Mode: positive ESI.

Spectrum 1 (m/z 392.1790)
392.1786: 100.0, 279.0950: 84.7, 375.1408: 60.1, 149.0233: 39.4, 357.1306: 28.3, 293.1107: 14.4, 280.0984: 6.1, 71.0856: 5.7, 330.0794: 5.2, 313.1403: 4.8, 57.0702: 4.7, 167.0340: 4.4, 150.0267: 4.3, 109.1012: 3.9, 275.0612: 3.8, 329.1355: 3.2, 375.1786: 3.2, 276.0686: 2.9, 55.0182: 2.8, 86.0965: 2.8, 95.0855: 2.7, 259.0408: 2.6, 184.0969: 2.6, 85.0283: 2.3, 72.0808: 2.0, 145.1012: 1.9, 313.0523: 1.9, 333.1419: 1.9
Likely formula C17H27N3O6 ([M+Na]+, ion C17H27N3NaO6+). It comes off at 234 s.
Annotated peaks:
- 57.0702 C4H9+
- 71.0856 C5H11+
- 109.1012 C8H13+
- 149.0233 C8H5O3+
- 167.0340 C8H7O4+
- 279.0950 C11H16N2NaO5+
- 293.1107 C12H18N2NaO5+
- 392.1786 C17H27N3NaO6+ (precursor)

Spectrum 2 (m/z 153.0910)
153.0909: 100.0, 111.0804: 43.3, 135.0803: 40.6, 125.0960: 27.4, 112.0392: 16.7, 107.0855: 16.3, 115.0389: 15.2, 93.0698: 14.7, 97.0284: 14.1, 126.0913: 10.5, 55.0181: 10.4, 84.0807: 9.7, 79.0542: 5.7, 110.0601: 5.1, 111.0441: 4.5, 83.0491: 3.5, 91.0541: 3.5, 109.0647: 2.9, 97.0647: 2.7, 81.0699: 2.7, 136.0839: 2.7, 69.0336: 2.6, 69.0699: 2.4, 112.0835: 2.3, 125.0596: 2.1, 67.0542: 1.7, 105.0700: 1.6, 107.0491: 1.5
Losses from the precursor: H2O to 135.0803, CO to 125.0960, C2H2O to 111.0804, CH2O2 to 107.0855. By mass alone: 135.0803 C9H11O+, 125.0960 C8H13O+, 111.0804 C7H11O+, 111.0441 C6H7O2+, 110.0601 C6H8NO+, 109.0647 C7H9O+, 107.0855 C8H11+, 97.0647 C6H9O+, 97.0284 C5H5O2+, 93.0698 C7H9+, 91.0541 C7H7+, 84.0807 C5H10N+, 83.0491 C5H7O+, 81.0699 C6H9+, 79.0542 C6H7+, 69.0699 C5H9+, 69.0336 C4H5O+, 55.0181 C3H3O+. It comes off at 236 s.

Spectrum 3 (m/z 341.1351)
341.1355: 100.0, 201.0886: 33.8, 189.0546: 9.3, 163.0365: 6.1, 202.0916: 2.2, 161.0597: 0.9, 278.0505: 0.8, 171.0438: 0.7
Ion formula probably C18H22NaO5+. This ion alone may not settle the call. It comes off at 238 s.
Annotated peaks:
- 163.0365 C7H8NaO3+
- 189.0546 C11H9O3+
- 201.0886 C11H14NaO2+
- 341.1355 C18H22NaO5+ (precursor)

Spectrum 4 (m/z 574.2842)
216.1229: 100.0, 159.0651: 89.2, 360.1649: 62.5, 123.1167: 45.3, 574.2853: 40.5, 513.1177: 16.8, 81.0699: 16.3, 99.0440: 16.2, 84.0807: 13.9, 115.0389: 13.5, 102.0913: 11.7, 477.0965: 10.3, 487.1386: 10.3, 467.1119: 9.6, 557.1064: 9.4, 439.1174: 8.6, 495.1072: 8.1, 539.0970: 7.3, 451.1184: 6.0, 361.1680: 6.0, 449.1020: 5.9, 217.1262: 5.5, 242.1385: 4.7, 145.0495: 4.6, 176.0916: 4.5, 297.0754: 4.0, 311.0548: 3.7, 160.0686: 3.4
Ion formula probably C27H44NO12+. It comes off at 238 s.
Annotated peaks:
- 81.0699 C6H9+
- 84.0807 C5H10N+
- 99.0440 C5H7O2+
- 102.0913 C5H12NO+
- 115.0389 C5H7O3+
- 123.1167 C9H15+
- 145.0495 C6H9O4+
- 159.0651 C7H11O4+
- 176.0916 C7H14NO4+
- 216.1229 C10H18NO4+
- 242.1385 C12H20NO4+
- 360.1649 C16H26NO8+
- 574.2853 C27H44NO12+ (precursor)

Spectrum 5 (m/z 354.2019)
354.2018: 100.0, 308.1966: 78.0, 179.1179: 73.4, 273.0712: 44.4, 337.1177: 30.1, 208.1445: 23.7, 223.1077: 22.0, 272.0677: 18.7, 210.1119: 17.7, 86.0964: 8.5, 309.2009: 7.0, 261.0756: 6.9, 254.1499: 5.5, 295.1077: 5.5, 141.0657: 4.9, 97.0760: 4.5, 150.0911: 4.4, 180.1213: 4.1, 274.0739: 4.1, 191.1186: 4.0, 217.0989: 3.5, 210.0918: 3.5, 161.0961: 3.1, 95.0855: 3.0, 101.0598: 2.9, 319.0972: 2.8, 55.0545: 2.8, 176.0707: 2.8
Losses from the precursor: CH2O2 to 308.1966, C6H10O4 to 208.1445. By mass alone: 150.0911 C9H12NO+, 141.0657 C6H9N2O2+, 97.0760 C5H9N2+, 86.0964 C5H12N+. It comes off at 239 s.

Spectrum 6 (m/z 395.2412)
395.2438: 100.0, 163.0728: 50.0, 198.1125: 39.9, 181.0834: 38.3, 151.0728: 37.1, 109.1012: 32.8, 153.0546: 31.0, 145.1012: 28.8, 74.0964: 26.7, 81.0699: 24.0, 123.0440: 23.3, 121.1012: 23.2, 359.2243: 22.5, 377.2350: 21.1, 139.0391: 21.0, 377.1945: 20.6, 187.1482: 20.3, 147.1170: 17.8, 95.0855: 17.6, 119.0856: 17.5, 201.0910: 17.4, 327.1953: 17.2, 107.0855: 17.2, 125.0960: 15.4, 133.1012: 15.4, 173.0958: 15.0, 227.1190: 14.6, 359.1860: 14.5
By mass alone: 153.0546 C8H9O3+, 147.1170 C11H15+, 145.1012 C11H13+, 139.0391 C7H7O3+, 133.1012 C10H13+, 125.0960 C8H13O+, 123.0440 C7H7O2+, 119.0856 C9H11+, 109.1012 C8H13+, 107.0855 C8H11+, 95.0855 C7H11+, 81.0699 C6H9+, 74.0964 C4H12N+. It comes off at 239 s.

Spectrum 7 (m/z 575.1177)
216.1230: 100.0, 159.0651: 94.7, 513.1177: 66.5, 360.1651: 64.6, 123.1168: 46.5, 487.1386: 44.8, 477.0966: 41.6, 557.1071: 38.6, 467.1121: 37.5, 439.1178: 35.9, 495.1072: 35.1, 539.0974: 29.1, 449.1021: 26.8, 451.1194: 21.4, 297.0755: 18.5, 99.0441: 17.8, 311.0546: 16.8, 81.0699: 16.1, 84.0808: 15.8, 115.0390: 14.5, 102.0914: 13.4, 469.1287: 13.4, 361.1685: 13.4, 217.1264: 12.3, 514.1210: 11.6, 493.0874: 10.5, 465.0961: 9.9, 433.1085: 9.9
Losses from the precursor: H2O to 557.1071, 2 H2O to 539.0974. By mass alone: 159.0651 C7H11O4+, 123.1168 C9H15+, 115.0390 C5H7O3+, 102.0914 C5H12NO+, 99.0441 C5H7O2+, 84.0808 C5H10N+, 81.0699 C6H9+. It comes off at 240 s.

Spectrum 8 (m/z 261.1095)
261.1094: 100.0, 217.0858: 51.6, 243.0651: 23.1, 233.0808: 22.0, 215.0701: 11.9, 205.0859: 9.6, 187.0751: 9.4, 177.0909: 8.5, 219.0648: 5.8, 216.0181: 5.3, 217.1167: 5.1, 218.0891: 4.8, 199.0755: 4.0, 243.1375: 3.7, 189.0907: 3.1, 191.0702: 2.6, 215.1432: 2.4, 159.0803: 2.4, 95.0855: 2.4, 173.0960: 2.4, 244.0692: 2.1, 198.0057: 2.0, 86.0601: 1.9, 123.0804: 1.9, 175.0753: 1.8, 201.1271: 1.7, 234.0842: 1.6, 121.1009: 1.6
Reads as calcium adduct ion (CaC7H22N2O4Na+). It comes off at 241 s.

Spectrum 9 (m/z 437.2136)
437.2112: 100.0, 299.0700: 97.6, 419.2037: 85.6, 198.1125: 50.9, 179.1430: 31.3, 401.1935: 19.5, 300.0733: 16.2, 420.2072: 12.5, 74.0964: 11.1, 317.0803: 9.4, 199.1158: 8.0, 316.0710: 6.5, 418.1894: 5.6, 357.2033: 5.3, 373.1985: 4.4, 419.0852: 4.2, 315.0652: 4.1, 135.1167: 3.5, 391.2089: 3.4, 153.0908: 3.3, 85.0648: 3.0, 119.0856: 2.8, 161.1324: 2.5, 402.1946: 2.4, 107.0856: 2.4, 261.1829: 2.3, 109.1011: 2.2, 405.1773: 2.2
Losses from the precursor: H2O to 419.2037, 2 H2O to 401.1935. By mass alone: 74.0964 C4H12N+. It comes off at 242 s.

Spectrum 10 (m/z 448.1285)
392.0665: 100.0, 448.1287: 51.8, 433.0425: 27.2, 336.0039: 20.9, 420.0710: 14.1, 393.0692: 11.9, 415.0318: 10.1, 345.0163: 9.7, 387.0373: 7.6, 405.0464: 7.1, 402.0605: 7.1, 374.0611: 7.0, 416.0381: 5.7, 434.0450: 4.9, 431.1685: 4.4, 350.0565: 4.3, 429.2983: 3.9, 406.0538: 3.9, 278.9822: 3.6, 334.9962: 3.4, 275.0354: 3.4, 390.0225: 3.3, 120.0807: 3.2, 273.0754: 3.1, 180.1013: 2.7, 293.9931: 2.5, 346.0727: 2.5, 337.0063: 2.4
Losses from the precursor: C4H8 to 392.0665. It comes off at 243 s.

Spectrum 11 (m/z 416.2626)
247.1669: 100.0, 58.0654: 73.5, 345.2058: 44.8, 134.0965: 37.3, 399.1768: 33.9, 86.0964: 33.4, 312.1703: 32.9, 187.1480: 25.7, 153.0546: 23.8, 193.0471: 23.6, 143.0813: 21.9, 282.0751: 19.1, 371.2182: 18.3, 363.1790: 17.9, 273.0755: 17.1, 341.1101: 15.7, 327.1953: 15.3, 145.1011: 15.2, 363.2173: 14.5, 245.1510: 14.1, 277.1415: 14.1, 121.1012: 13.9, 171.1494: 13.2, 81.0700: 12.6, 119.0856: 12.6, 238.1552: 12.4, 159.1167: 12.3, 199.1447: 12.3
Ion formula probably C21H38NO7+. This scan alone may not settle the call. It comes off at 243 s.
Annotated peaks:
- 81.0700 C6H9+
- 119.0856 C9H11+
- 145.1011 C11H13+
- 153.0546 C8H9O3+
- 159.1167 C12H15+
- 187.1480 C14H19+
- 327.1953 C21H27O3+
- 345.2058 C21H29O4+
- 363.2173 C21H31O5+

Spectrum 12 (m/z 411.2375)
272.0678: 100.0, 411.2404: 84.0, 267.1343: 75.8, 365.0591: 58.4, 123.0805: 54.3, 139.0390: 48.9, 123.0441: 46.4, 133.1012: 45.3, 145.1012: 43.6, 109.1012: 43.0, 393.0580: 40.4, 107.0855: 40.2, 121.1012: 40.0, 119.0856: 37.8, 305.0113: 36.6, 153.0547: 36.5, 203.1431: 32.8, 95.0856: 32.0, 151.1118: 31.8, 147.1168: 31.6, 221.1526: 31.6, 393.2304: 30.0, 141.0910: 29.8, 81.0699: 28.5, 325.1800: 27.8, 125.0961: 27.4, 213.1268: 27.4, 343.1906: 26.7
By mass alone: 153.0547 C8H9O3+, 151.1118 C10H15O+, 147.1168 C11H15+, 145.1012 C11H13+, 141.0910 C8H13O2+, 139.0390 C7H7O3+, 133.1012 C10H13+, 125.0961 C8H13O+, 123.0805 C8H11O+, 123.0441 C7H7O2+, 119.0856 C9H11+, 109.1012 C8H13+, 107.0855 C8H11+, 95.0856 C7H11+, 81.0699 C6H9+. It comes off at 244 s.

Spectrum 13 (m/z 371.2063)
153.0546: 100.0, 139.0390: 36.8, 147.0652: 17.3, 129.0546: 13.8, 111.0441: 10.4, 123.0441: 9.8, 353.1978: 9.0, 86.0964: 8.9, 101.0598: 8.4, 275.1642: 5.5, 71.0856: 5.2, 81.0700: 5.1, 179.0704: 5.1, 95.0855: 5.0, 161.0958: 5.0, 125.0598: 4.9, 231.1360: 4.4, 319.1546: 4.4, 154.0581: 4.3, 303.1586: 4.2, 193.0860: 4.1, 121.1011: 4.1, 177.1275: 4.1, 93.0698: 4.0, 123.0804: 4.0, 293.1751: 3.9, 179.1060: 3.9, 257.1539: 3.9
Likely metal adduct ion. It comes off at 244 s.

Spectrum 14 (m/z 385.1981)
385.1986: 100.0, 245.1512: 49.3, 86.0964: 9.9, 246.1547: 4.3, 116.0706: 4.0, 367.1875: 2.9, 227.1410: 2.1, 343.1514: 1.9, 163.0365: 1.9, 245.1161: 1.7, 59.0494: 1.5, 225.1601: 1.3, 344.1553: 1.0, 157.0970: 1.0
By mass alone: 116.0706 C5H10NO2+, 86.0964 C5H12N+. It comes off at 245 s.

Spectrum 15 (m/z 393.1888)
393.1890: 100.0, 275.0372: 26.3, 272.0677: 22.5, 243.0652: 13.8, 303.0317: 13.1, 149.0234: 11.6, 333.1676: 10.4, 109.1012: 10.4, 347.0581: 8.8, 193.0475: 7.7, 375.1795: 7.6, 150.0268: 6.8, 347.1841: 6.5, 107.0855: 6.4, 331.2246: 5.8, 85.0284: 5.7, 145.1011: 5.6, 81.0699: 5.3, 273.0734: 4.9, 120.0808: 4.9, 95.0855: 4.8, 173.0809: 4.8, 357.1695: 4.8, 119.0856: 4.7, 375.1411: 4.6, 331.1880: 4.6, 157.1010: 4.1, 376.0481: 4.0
Losses from the precursor: H2O to 375.1795, CH2O2 to 347.1841, C2H4O2 to 333.1676. By mass alone: 173.0809 C8H13O4+, 157.1010 C12H13+, 145.1011 C11H13+, 120.0808 C8H10N+, 119.0856 C9H11+, 109.1012 C8H13+, 107.0855 C8H11+, 95.0855 C7H11+, 85.0284 C4H5O2+, 81.0699 C6H9+. It comes off at 245 s.

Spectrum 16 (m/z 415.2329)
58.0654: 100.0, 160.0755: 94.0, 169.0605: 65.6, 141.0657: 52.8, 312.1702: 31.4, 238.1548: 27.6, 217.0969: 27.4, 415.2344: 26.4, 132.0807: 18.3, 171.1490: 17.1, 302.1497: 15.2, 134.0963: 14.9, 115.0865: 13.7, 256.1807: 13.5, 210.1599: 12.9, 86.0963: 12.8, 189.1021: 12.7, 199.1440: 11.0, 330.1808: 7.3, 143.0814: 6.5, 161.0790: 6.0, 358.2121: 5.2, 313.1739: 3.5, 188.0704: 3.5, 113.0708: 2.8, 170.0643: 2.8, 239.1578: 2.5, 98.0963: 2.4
Tentatively Tentoxin, CC(C)CC1NC(=O)C(C)N(C)C(=O)CNC(=O)C(=Cc2ccccc2)N(C)C1=O or a related isomer (C22H30N4O4, [M+H]+). Likely class: Carboxylic acids and derivatives. It comes off at 246 s.
Annotated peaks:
- 58.0654 C3H8N+
- 86.0963 C5H12N+
- 115.0865 C5H11N2O+
- 132.0807 C9H10N+
- 134.0963 C9H12N+
- 141.0657 C6H9N2O2+
- 143.0814 C6H11N2O2+
- 160.0755 C10H10NO+
- 169.0605 C7H9N2O3+
- 171.1490 C9H19N2O+
- 189.1021 C11H13N2O+
- 199.1440 C10H19N2O2+
- 210.1599 C11H20N3O+
- 217.0969 C12H13N2O2+
- 238.1548 C12H20N3O2+
- 256.1807 C16H22N3+
- 302.1497 C16H20N3O3+
- 312.1702 C18H22N3O2+
- 330.1808 C18H24N3O3+
- 358.2121 C20H28N3O3+
- 415.2344 C22H31N4O4+ (precursor)
Structure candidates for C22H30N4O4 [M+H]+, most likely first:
- Tentoxin, CC(C)CC1NC(=O)C(C)N(C)C(=O)CNC(=O)C(=Cc2ccccc2)N(C)C1=O (0.67)
- other (0.33)

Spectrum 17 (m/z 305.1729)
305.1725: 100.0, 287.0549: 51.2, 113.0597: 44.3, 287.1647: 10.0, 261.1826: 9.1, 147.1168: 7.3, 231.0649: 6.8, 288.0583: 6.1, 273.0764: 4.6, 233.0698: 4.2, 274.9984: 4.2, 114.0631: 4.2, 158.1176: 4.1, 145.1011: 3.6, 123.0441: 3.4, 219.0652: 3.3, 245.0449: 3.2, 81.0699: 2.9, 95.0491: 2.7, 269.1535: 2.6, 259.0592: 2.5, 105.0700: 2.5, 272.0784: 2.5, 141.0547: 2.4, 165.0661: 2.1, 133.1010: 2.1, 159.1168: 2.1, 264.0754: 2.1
The ion is C16H26NaO4+. This scan alone may not settle the call. It comes off at 248 s.

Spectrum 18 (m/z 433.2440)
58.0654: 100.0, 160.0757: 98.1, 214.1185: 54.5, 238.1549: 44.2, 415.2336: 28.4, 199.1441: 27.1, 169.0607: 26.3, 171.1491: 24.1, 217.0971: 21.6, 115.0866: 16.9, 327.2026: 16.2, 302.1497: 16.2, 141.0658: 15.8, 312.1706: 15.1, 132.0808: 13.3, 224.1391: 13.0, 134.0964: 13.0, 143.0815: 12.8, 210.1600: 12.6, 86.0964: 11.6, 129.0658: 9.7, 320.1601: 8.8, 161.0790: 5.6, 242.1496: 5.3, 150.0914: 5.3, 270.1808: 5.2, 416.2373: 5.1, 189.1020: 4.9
Tentatively CC(C)CC1NC(=O)C(C)N(C)C(=O)CNC(=O)C(C(O)c2ccccc2)N(C)C1=O or a related isomer (C22H32N4O5, [M+H]+). Likely class: Carboxylic acids and derivatives. It comes off at 248 s.
Annotated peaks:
- 58.0654 C3H8N+
- 86.0964 C5H12N+
- 115.0866 C5H11N2O+
- 129.0658 C5H9N2O2+
- 132.0808 C9H10N+
- 134.0964 C9H12N+
- 141.0658 C6H9N2O2+
- 143.0815 C6H11N2O2+
- 150.0914 C9H12NO+
- 160.0757 C10H10NO+
- 169.0607 C7H9N2O3+
- 171.1491 C9H19N2O+
- 189.1020 C11H13N2O+
- 199.1441 C10H19N2O2+
- 210.1600 C11H20N3O+
- 214.1185 C9H16N3O3+
- 217.0971 C12H13N2O2+
- 224.1391 C11H18N3O2+
- 238.1549 C12H20N3O2+
- 242.1496 C11H20N3O3+
- 270.1808 C13H24N3O3+
- 302.1497 C16H20N3O3+
- 312.1706 C18H22N3O2+
- 320.1601 C16H22N3O4+
- 327.2026 C15H27N4O4+
- 415.2336 C22H31N4O4+
Structure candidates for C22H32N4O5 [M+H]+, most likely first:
- CC(C)CC1NC(=O)C(C)N(C)C(=O)CNC(=O)C(C(O)c2ccccc2)N(C)C1=O (0.66)
- other (0.34)

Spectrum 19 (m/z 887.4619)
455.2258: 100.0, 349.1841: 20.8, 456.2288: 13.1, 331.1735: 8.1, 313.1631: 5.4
Tentatively CC(C)CC1NC(=O)C(C)N(C)C(=O)CNC(=O)C(C(O)c2ccccc2)N(C)C1=O or a related isomer (C22H32N4O5, [2M+Na]+). Likely class: Carboxylic acids and derivatives. This ion alone may not settle the call. It comes off at 249 s.

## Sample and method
Species: Alternaria
Acquired on: Q Exactive
Sample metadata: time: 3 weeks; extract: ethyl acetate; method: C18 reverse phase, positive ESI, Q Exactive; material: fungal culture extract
Dataset: Chemical and Genetic Fungal Diversity
Repository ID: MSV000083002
